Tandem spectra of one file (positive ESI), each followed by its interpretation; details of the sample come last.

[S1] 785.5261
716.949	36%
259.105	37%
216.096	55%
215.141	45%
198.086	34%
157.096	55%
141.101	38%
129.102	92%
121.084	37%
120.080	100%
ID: Unassigned. Eluted at 6.7 min.

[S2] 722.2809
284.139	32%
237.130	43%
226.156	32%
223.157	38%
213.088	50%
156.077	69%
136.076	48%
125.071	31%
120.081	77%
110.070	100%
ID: Not annotated. Eluted at 7.0 min.

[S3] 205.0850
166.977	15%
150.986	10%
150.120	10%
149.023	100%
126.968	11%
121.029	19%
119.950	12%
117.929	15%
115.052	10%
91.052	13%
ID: Ion formula probably C12H13O3+. Eluted at 9.5 min.
Peaks:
- 149.023: C8H5O3+ (loss of C4H8)
- 121.029: C7H5O2+ (loss of C5H8O)

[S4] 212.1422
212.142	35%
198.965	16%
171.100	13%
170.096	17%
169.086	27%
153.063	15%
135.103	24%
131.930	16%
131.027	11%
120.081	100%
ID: Likely formula C15H17N ([M+H]+, ion C15H18N+). Eluted at 9.5 min.
Peaks:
- 212.142: C15H18N+ precursor
- 170.096: C12H12N+ (loss of C3H6)
- 120.081: C8H10N+ (loss of C7H8)
Possible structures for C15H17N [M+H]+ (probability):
- N-phenyl-4-propan-2-ylaniline, CC(C)c1ccc(Nc2ccccc2)cc1 31%
- N-phenyl-3-propan-2-ylaniline, CC(C)c1cccc(Nc2ccccc2)c1 5%
- none of these 64%

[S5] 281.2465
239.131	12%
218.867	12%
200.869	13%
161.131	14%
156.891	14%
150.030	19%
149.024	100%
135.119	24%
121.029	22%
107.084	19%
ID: Ion formula probably C18H33O2+. This scan alone may not settle the call. Much of the strong signal is not assigned to this ion. Eluted at 9.8 min.

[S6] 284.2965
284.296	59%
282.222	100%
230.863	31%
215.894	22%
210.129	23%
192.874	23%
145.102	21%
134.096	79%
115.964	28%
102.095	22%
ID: Ion formula probably C18H38NO+. This scan alone may not settle the call. Much of the strong signal is not assigned to this ion. Eluted at 11.4 min.

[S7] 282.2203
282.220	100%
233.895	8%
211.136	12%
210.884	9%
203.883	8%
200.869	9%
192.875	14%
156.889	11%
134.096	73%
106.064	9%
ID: Likely formula C20H27N ([M+H]+, ion C20H28N+). Eluted at 11.4 min.
Peaks:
- 282.220: C20H28N+ precursor
- 134.096: C9H12N+ (loss of C11H16)
- 106.064: C7H8N+ (loss of C13H20)
Possible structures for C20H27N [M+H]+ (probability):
- DBDPA, CC(C)(C)c1ccc(Nc2ccc(C(C)(C)C)cc2)cc1 32%
- none of these 68%

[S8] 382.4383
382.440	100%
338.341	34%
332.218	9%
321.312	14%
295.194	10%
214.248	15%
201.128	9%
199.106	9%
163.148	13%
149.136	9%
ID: Ion formula probably C26H56N+. This scan alone may not settle the call. Eluted at 11.6 min.

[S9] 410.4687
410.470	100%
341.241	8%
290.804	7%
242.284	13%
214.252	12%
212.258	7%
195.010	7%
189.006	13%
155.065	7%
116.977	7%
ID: Ion formula probably C28H60N+. This scan alone may not settle the call. Eluted at 12.3 min.

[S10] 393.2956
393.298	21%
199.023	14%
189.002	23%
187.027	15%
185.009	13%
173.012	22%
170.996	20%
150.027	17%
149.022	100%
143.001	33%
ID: Ion formula probably C22H42NaO4+. This scan alone may not settle the call. Much of the strong signal is not assigned to this ion. Eluted at 12.8 min.

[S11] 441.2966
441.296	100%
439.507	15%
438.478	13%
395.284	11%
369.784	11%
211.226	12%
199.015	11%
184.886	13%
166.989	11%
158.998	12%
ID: Ion formula probably C26H42NaO4+. This ion alone may not settle the call. Eluted at 13.2 min.

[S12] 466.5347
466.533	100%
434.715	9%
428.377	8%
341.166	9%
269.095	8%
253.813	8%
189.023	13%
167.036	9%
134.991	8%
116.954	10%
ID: Ion formula probably C32H68N+. This scan alone may not settle the call. Eluted at 13.3 min.

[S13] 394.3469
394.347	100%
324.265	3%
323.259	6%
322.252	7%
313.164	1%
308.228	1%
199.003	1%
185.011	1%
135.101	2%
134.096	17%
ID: Likely formula C28H43N ([M+H]+, ion C28H44N+). Class: Benzene and substituted derivatives. This scan alone may not settle the call. Eluted at 13.4 min.
Peaks:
- 394.347: C28H44N+ precursor
- 322.252: C23H32N+ (loss of C5H12)
- 134.096: C9H12N+
Possible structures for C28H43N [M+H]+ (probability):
- DODPA, CC(C)(C)CC(C)(C)c1ccc(Nc2ccc(C(C)(C)CC(C)(C)C)cc2)cc1 30%
- CCCCCC(C)(C)c1ccc(Nc2ccc(C(C)(C)CCCCC)cc2)cc1 11%
- CCC(C)(C)C(C)(C)c1ccc(Nc2ccc(C(C)(C)C(C)(C)CC)cc2)cc1 4%
- none of these 55%

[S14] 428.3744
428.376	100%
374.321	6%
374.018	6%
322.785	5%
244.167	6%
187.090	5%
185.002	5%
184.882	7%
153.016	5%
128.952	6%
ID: Ion formula probably C25H50NO4+. This scan alone may not settle the call. Eluted at 14.2 min.

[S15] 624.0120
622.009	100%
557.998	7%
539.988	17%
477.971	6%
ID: Likely inorganic or metal-containing ion. Eluted at 14.5 min.

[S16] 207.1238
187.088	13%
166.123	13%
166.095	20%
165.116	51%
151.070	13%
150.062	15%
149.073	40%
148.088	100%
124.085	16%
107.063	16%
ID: Ion formula probably C10H15N4O+. This scan alone may not settle the call. Eluted at 16.2 min.

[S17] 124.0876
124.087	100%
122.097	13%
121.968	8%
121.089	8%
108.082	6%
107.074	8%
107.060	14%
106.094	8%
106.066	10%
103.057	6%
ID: Ion formula C6H10N3+; adduct and structure open. This scan alone may not settle the call. Eluted at 16.2 min.

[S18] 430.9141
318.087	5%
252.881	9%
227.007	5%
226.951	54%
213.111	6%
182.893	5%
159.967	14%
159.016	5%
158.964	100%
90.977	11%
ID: Likely inorganic or metal-containing ion. This scan alone may not settle the call. Eluted at 16.2 min.

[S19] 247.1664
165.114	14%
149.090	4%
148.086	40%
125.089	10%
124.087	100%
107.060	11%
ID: Ion formula probably C12H19N6+. Eluted at 16.3 min.
Peaks:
- 165.114: C8H13N4+ (loss of C4H6N2)
- 148.086: C8H10N3+ (loss of C4H9N3)
- 124.087: C6H10N3+ (loss of C6H9N3)
- 107.060: C6H7N2+ (loss of C6H12N4)

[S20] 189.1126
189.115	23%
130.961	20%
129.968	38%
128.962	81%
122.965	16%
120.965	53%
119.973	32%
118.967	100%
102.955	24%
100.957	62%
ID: Ion formula probably C10H13N4+. This scan alone may not settle the call. Much of the strong signal is not assigned to this ion. Eluted at 16.3 min.

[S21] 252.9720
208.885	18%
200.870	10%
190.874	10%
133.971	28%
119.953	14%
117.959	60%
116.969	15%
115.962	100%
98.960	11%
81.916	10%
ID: Likely inorganic or metal-containing ion. This scan alone may not settle the call. Eluted at 16.3 min.

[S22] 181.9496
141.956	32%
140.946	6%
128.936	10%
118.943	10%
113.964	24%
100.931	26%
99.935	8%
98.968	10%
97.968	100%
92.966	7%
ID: Likely inorganic or metal-containing ion. Eluted at 16.7 min.

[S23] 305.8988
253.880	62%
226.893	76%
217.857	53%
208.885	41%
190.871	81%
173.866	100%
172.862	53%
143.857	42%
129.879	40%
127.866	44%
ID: Likely inorganic or metal-containing ion. Eluted at 16.8 min.

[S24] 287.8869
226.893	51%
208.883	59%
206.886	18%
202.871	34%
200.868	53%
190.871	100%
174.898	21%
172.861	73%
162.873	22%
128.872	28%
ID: Likely inorganic or metal-containing ion. This scan alone may not settle the call. Eluted at 16.9 min.

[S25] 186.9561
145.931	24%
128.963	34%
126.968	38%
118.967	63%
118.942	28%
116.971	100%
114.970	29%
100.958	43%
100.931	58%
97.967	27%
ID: Likely inorganic or metal-containing ion. This scan alone may not settle the call. Eluted at 17.0 min.

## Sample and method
Organism: Homo sapiens
Acquired on: maXis
Preparation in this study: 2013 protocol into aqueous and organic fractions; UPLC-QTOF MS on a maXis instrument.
Method: aqueous extract, maXis
Material: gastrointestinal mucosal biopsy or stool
Project: Human dataset
Keywords: Human, Gastrointestinal tract
Accession: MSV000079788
